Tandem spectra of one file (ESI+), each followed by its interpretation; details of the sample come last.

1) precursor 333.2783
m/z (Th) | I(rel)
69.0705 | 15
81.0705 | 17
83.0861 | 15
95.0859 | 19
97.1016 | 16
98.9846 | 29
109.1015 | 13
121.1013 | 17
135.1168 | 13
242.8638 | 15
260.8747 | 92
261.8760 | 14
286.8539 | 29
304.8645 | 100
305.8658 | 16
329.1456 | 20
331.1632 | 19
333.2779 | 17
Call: Fragments with one fitting formula: 135.1168 C10H15+, 121.1013 C9H13+, 109.1015 C8H13+, 97.1016 C7H13+, 95.0859 C7H11+, 83.0861 C6H11+, 81.0705 C6H9+, 69.0705 C5H9+. RT = 35.8 min

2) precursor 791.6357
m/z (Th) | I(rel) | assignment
59.0499 | 5 | C3H7O+
66.9093 | 12 | 
80.1111 | 1 | 
86.0964 | 1 | 
87.0451 | 1 | 
90.9770 | 1 | 
95.0865 | 1 | 
184.0735 | 16 | C9H12O4+•
371.1915 | 5 | 
372.1945 | 1 | 
373.1881 | 6 | 
375.1882 | 5 | 
399.3698 | 1 | 
401.9834 | 1 | 
407.3131 | 100 | C23H44NaO4+
408.3173 | 11 | 
492.8051 | 1 | 
614.3754 | 1 | 
Call: Likely the lipid MG 20:1 (C23H44O4, [2M+Na]+). This ion alone may not settle the call. RT = 36.0 min

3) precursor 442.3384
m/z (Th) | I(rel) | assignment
57.0343 | 9 | C3H5O+
57.0706 | 8 | C4H9+
59.0499 | 100 | C3H7O+
69.0704 | 7 | C5H9+
81.0704 | 6 | C6H9+
83.0861 | 5 | C6H11+
86.0968 | 12 | 
89.0602 | 5 | C4H9O2+
90.9770 | 8 | 
95.0859 | 6 | C7H11+
98.9846 | 6 | 
104.1071 | 8 | 
109.1015 | 7 | C8H13+
117.0912 | 31 | C6H13O2+
139.0155 | 5 | 
184.0732 | 13 | C9H12O4+•
235.1693 | 21 | C15H23O2+
368.2136 | 7 | 
Call: [M+NH4]+ of C21H44O8; probably PPG (7), CC(O)COC(C)COC(C)COC(C)COC(C)COC(C)COC(C)CO or a near isomer. Likely class: Organooxygen compounds. RT = 36.1 min.
Ranked candidates for C21H44O8 [M+NH4]+: PPG (7), CC(O)COC(C)COC(C)COC(C)COC(C)COC(C)COC(C)CO: 32%; CC(O)COCC(C)OCC(C)OCC(C)OCC(C)OCC(C)OCC(C)O: 6%; something else: 62%

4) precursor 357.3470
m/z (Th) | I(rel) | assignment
57.0706 | 4 | C4H9+
60.0452 | 7 | C2H6NO+
69.0705 | 5 | C5H9+
71.0858 | 3 | 
81.0704 | 4 | 
83.0860 | 5 | C6H11+
91.0581 | 4 | 
95.0861 | 4 | 
97.1011 | 3 | 
101.0596 | 3 | 
172.0317 | 3 | 
257.0988 | 3 | 
296.2243 | 6 | 
296.2945 | 100 | C19H38NO+
297.2976 | 7 | 
338.3407 | 6 | 
343.1918 | 6 | 
347.2642 | 22 | 
Call: Ion formula probably C21H45N2O2+. RT = 36.0 min.
Ranked candidates for C21H44N2O2 [M+H]+: 3-(hexadecanoylamino)-N,N-dimethylpropan-1-amine oxide, CCCCCCCCCCCCCCCC(=O)NCCC[N+](C)(C)[O-]: 24%; something else: 76%

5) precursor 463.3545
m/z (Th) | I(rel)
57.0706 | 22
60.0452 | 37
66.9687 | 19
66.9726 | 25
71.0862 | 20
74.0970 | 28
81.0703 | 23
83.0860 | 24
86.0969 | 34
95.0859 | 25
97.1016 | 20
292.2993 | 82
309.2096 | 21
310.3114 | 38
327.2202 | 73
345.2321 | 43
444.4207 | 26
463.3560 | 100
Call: Fragments with one fitting formula: 97.1016 C7H13+, 95.0859 C7H11+, 86.0969 C5H12N+, 83.0860 C6H11+, 81.0703 C6H9+, 74.0970 C4H12N+, 71.0862 C5H11+, 60.0452 C2H6NO+, 57.0706 C4H9+. RT = 35.8 min

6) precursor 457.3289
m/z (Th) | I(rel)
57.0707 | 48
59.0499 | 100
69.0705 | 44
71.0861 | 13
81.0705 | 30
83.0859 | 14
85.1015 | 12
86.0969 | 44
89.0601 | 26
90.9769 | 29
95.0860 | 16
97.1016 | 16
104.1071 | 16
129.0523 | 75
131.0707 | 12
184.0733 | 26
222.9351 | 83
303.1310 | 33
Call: Fragments with one fitting formula: 131.0707 C6H11O3+, 104.1071 C5H14NO+, 97.1016 C7H13+, 95.0860 C7H11+, 89.0601 C4H9O2+, 86.0969 C5H12N+, 85.1015 C6H13+, 83.0859 C6H11+, 81.0705 C6H9+, 71.0861 C5H11+, 69.0705 C5H9+, 59.0499 C3H7O+, 57.0707 C4H9+. RT = 35.8 min

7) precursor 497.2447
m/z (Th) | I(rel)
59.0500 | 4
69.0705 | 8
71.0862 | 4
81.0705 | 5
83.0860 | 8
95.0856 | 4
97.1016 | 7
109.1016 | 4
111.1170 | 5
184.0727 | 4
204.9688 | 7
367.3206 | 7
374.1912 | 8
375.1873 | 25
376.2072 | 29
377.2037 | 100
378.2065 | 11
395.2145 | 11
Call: Fragments with one fitting formula: 111.1170 C8H15+, 97.1016 C7H13+, 83.0860 C6H11+, 69.0705 C5H9+. RT = 36.1 min

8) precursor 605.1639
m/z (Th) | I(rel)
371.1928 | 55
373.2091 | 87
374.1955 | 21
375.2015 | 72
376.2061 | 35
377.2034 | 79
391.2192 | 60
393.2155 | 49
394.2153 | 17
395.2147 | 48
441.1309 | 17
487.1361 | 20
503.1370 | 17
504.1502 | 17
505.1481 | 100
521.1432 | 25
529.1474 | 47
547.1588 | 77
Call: Unknown. RT = 35.7 min

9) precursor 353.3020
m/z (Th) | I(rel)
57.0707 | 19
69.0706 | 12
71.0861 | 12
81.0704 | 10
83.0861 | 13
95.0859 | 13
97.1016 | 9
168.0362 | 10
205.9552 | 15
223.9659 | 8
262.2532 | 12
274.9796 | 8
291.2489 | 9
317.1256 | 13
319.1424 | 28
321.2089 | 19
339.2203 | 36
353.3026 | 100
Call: Fragments with one fitting formula: 97.1016 C7H13+, 95.0859 C7H11+, 83.0861 C6H11+, 81.0704 C6H9+, 71.0861 C5H11+, 69.0706 C5H9+, 57.0707 C4H9+. RT = 36.0 min

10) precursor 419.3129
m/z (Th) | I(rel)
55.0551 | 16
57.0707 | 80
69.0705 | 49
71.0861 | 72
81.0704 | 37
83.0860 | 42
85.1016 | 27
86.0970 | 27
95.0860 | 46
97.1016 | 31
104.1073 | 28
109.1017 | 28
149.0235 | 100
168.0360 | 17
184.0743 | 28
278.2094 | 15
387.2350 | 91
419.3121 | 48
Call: Fragments with one fitting formula: 109.1017 C8H13+, 104.1073 C5H14NO+, 97.1016 C7H13+, 95.0860 C7H11+, 86.0970 C5H12N+, 85.1016 C6H13+, 83.0860 C6H11+, 81.0704 C6H9+, 71.0861 C5H11+, 69.0705 C5H9+, 55.0551 C4H7+. RT = 35.8 min

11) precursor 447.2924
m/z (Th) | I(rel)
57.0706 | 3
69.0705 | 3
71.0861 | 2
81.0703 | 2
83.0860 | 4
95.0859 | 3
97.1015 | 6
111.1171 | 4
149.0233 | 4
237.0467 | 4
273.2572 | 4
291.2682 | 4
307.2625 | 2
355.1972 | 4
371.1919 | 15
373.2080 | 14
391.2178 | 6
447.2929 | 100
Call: Ion formula probably C21H44NaO8+. This ion alone may not settle the call. RT = 35.7 min

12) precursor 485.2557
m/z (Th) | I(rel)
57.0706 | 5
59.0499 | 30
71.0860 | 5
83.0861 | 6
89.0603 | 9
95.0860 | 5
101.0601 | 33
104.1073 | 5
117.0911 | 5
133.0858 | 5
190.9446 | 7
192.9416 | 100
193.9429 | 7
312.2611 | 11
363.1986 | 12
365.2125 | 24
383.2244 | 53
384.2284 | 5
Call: Fragments with one fitting formula: 104.1073 C5H14NO+, 101.0601 C5H9O2+, 95.0860 C7H11+, 89.0603 C4H9O2+, 83.0861 C6H11+, 71.0860 C5H11+, 59.0499 C3H7O+, 57.0706 C4H9+. RT = 35.7 min

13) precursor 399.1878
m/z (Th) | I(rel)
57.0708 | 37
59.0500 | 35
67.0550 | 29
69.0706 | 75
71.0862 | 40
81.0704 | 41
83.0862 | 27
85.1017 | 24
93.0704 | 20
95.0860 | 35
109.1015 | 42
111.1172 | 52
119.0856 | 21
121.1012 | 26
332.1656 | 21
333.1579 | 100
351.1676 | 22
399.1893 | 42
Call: Fragments with one fitting formula: 121.1012 C9H13+, 119.0856 C9H11+, 111.1172 C8H15+, 109.1015 C8H13+, 95.0860 C7H11+, 93.0704 C7H9+, 85.1017 C6H13+, 83.0862 C6H11+, 81.0704 C6H9+, 71.0862 C5H11+, 69.0706 C5H9+, 67.0550 C5H7+. RT = 35.7 min

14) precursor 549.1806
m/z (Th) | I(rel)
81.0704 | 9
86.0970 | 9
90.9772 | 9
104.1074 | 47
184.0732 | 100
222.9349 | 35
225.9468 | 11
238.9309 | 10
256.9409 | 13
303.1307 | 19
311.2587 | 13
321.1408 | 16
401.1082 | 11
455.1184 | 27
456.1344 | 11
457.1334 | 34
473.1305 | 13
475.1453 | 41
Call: Fragments with one fitting formula: 104.1074 C5H14NO+, 86.0970 C5H12N+, 81.0704 C6H9+. RT = 35.8 min

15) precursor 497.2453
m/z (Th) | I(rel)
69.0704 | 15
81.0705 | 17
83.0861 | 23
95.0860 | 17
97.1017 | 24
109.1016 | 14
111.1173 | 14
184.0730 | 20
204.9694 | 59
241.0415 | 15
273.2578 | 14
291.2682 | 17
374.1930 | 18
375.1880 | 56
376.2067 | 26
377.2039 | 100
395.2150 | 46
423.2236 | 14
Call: Fragments with one fitting formula: 111.1173 C8H15+, 109.1016 C8H13+, 97.1017 C7H13+, 95.0860 C7H11+, 83.0861 C6H11+, 81.0705 C6H9+, 69.0704 C5H9+. RT = 35.8 min

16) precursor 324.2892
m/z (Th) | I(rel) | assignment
67.0549 | 66 | C5H7+
69.0705 | 32 | C5H9+
81.0704 | 98 | C6H9+
83.0860 | 28 | C6H11+
93.0703 | 40 | C7H9+
95.0859 | 100 | C7H11+
107.0857 | 36 | C8H11+
109.1014 | 50 | C8H13+
121.1012 | 69 | C9H13+
135.1168 | 53 | C10H15+
149.0960 | 33 | C10H13O+
177.1635 | 28 | C13H21+
219.2103 | 35 | C16H27+
243.2105 | 37 | C18H27+
261.2205 | 30 | 
262.2136 | 71 | 
263.2172 | 35 | 
296.8337 | 48 | 
Call: A weak lead: FA 18:3 ethyl ester, C20H34O2, [M+NH4]+. RT = 36.1 min

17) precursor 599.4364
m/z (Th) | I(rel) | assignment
57.0343 | 12 | C3H5O+
57.0706 | 3 | 
59.0500 | 100 | C3H7O+
81.0703 | 3 | 
86.0970 | 3 | 
87.0446 | 3 | 
89.0600 | 4 | C4H9O2+
90.9768 | 4 | 
101.0600 | 24 | C5H9O2+
104.1072 | 25 | 
115.0755 | 3 | 
117.0912 | 13 | C6H13O2+
133.0860 | 3 | 
317.1479 | 2 | 
373.1878 | 4 | 
413.2652 | 10 | 
539.3145 | 3 | 
581.3685 | 3 | 
Call: [M+H]+ of C30H62O11; a weak lead is CC(O)COC(C)COC(C)COC(C)COC(C)COCC(C)OCC(C)OCC(C)OCC(C)OCC(C)O or something close to it. RT = 36.0 min.
Ranked candidates for C30H62O11 [M+H]+: PPG (10), CC(O)COC(C)COC(C)COC(C)COC(C)COC(C)COC(C)COC(C)COC(C)COC(C)CO: 30%; CC(O)COC(C)COC(C)COC(C)COC(C)COCC(C)OCC(C)OCC(C)OCC(C)OCC(C)O: 9%; something else: 61%

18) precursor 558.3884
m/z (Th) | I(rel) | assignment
59.0499 | 33 | C3H7O+
69.0704 | 5 | C5H9+
81.0704 | 4 | C6H9+
83.0860 | 4 | C6H11+
86.0969 | 15 | C5H12N+
104.1073 | 63 | C5H14NO+
117.0912 | 12 | C6H13O2+
146.9819 | 6 | C2H5NaO4P+
258.1665 | 7 | 
367.2516 | 9 | 
369.1760 | 10 | 
371.1928 | 28 | 
372.1955 | 14 | 
373.1885 | 27 | 
404.3055 | 10 | 
404.8071 | 7 | 
499.3157 | 100 | C25H49NaO6P+
500.3194 | 11 | 
Call: Likely formula C28H58NO6P ([M+Na]+, ion C28H58NNaO6P+). RT = 36.1 min.
Ranked candidates for C28H58NO6P [M+Na]+: CCCCCCCCCCCCCCCCCCOCC(CP(=O)([O-])OCC[N+](C)(C)C)OC(C)=O: 18%; 1-octadecyl-2-(1E-ethenyl)-glycero-3-phosphocholine, C=COC(COCCCCCCCCCCCCCCCCCC)COP(=O)([O-])OCC[N+](C)(C)C: 13%; CCCCCCC=CCCCCCCCCCCCOCC(COP(=O)([O-])OCC[N+](C)(C)C)OC: 5%; something else: 64%

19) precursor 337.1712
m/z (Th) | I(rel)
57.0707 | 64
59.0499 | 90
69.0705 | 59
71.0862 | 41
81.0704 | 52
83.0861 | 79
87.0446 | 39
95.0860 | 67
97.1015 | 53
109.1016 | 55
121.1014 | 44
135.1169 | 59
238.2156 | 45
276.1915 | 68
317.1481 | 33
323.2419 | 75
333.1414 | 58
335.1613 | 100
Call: Fragments with one fitting formula: 135.1169 C10H15+, 121.1014 C9H13+, 109.1016 C8H13+, 97.1015 C7H13+, 95.0860 C7H11+, 87.0446 C4H7O2+, 83.0861 C6H11+, 81.0704 C6H9+, 71.0862 C5H11+, 69.0705 C5H9+, 59.0499 C3H7O+, 57.0707 C4H9+. RT = 36.0 min

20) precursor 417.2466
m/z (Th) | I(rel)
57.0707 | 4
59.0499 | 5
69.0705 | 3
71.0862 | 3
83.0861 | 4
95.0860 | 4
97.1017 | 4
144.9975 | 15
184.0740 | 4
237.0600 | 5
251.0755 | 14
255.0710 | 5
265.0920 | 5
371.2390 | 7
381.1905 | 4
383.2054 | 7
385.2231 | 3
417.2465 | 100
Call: Fragments with one fitting formula: 97.1017 C7H13+, 95.0860 C7H11+, 83.0861 C6H11+, 71.0862 C5H11+, 69.0705 C5H9+, 59.0499 C3H7O+, 57.0707 C4H9+. RT = 35.9 min

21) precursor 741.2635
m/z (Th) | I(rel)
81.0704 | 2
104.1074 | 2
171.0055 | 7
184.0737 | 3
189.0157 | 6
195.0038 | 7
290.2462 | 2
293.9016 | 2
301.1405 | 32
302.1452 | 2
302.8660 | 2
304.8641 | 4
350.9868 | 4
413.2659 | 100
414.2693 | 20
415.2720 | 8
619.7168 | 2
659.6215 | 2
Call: Tentative formulas, best first: C38H42N2NaO12+, score 0.13. RT = 35.9 min

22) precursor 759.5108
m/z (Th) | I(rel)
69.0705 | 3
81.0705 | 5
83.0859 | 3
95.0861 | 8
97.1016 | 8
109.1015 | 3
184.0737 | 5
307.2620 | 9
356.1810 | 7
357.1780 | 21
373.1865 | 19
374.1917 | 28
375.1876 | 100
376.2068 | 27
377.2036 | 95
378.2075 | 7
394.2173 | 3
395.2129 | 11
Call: Fragments with one fitting formula: 97.1016 C7H13+, 95.0861 C7H11+. RT = 36.1 min

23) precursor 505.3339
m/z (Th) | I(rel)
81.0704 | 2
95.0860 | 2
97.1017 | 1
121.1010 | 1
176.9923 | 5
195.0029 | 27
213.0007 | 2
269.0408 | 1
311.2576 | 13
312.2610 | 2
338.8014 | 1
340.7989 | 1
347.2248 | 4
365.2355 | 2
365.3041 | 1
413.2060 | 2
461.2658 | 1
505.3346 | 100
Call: Ion formula probably C24H50NaO9+. This ion alone may not settle the call. RT = 36.1 min

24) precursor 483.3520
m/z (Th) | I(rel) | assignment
57.0342 | 11 | C3H5O+
57.0706 | 7 | C4H9+
59.0499 | 100 | C3H7O+
69.0704 | 8 | C5H9+
71.0861 | 6 | C5H11+
81.0704 | 8 | C6H9+
83.0861 | 10 | C6H11+
89.0604 | 8 | C4H9O2+
95.0859 | 8 | C7H11+
97.1015 | 7 | C7H13+
101.0601 | 19 | C5H9O2+
104.1074 | 11 | 
117.0913 | 24 | C6H13O2+
155.0101 | 9 | 
311.2578 | 79 | 
312.2608 | 9 | 
341.3044 | 12 | C21H41O3+
342.3080 | 11 | 
Call: [M+H]+ of C24H50O9; probably PPG (8), CC(O)COC(C)COC(C)COC(C)COC(C)COC(C)COC(C)COC(C)CO or a near isomer. RT = 35.9 min.
Ranked candidates for C24H50O9 [M+H]+: PPG (8), CC(O)COC(C)COC(C)COC(C)COC(C)COC(C)COC(C)COC(C)CO: 23%; CC(O)COC(C)COC(C)COC(C)COCC(C)OCC(C)OCC(C)OCC(C)O: 13%; something else: 64%

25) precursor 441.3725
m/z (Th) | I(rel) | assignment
59.0493 | 13 | C3H7O+
69.0705 | 3 | 
81.0704 | 5 | C6H9+
83.0855 | 2 | 
86.0970 | 3 | 
90.9772 | 2 | 
98.9846 | 3 | 
104.1072 | 2 | 
117.0914 | 5 | C6H13O2+
133.1014 | 3 | 
139.0155 | 4 | 
147.1168 | 2 | 
184.0733 | 4 | 
189.1636 | 8 | C14H21+
235.1693 | 100 | C15H23O2+
236.1727 | 9 | 
258.9117 | 3 | 
441.3724 | 15 | C30H49O2+ (precursor)
Call: Likely formula C30H48O2 ([M+H]+, ion C30H49O2+). RT = 35.8 min.
Ranked candidates for C30H48O2 [M+H]+: 11-oxo-beta-amyrin, CC1(C)CCC2(C)CCC3(C)C(=CC(=O)C4C5(C)CCC(O)C(C)(C)C5CCC43C)C2C1: 11%; 11-oxo-alpha-amyrin, CC1CCC2(C)CCC3(C)C(=CC(=O)C4C5(C)CCC(O)C(C)(C)C5CCC43C)C2C1C: 9%; something else: 80%

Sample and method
Source: Bathymodiolus azoricus
Instrument: Q Exactive
Preparation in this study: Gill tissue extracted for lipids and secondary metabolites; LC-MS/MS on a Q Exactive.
Material: gill tissue
Study: Bathymodiolus comp
Tags: metabolomics
